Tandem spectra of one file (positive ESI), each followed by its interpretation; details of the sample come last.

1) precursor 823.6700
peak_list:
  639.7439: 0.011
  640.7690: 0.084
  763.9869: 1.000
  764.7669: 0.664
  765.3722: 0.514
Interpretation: The ion is C46H93N2NaO6P+. A better scan would help confirm this. Much of the strong signal is not assigned to this ion. RT = 24.0 min

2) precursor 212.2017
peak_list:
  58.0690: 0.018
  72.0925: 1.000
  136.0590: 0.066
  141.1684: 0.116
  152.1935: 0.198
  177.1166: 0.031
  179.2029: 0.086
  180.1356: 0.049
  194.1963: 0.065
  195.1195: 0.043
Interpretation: The ion is C13H26NO+. A better scan would help confirm this. RT = 24.0 min

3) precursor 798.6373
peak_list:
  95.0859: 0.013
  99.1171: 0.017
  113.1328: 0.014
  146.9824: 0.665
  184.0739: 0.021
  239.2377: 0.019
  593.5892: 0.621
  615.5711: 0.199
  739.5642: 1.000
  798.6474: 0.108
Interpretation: Probably PC O-36:0, C44H90NO7P, as [M+Na]+. (p = 0.76). RT = 24.0 min.
Peak formulas, by exact mass: m/z 146.9824 C2H5NaO4P+ | m/z 593.5892 C39H77O3+ | m/z 615.5711 C39H76NaO3+ | m/z 739.5642 C41H81NaO7P+ | m/z 798.6474 C44H90NNaO7P+ precursor

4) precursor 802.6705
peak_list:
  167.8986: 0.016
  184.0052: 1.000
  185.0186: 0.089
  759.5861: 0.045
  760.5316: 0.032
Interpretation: Ion formula probably C46H93NO7P+. A better scan would help confirm this. RT = 24.1 min

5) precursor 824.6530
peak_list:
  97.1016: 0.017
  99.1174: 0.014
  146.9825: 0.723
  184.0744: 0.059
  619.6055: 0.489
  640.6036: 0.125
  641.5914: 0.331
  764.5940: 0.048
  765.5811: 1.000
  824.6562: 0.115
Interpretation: Ion formula probably C46H92NNaO7P+. Class: Glycerophospholipids. (p = 0.64). RT = 24.1 min.
Peak formulas, by exact mass: m/z 146.9825 C2H5NaO4P+ | m/z 619.6055 C41H79O3+ | m/z 641.5914 C43H77O3+ | m/z 764.5940 C43H84NNaO6P+ | m/z 765.5811 C43H83NaO7P+ | m/z 824.6562 C46H92NNaO7P+ precursor

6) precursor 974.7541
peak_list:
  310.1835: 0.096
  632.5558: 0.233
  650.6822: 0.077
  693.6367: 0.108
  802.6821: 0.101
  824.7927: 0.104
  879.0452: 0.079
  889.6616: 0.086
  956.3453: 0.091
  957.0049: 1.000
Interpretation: Ion formula probably C54H104NO13+. A better scan would help confirm this. Much of the strong signal is not assigned to this ion. RT = 24.2 min

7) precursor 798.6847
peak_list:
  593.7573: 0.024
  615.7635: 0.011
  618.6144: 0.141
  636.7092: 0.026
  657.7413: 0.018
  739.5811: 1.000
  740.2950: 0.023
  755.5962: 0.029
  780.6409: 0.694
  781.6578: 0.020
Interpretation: Ion formula probably C47H92NO8+. A better scan would help confirm this. RT = 24.2 min

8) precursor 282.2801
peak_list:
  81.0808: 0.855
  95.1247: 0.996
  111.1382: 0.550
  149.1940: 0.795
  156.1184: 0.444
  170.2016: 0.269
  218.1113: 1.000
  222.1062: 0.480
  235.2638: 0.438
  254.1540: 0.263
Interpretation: Ion formula probably C18H36NO+. Much of the strong signal is not assigned to this ion. RT = 24.2 min

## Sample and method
Sample origin: Homo sapiens
MS platform: LTQ Orbitrap Velos
Study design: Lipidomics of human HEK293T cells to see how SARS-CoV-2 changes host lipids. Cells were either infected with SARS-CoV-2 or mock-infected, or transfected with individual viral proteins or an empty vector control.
Time: 48 h
Strain: HEK293T
Material: cells
Title: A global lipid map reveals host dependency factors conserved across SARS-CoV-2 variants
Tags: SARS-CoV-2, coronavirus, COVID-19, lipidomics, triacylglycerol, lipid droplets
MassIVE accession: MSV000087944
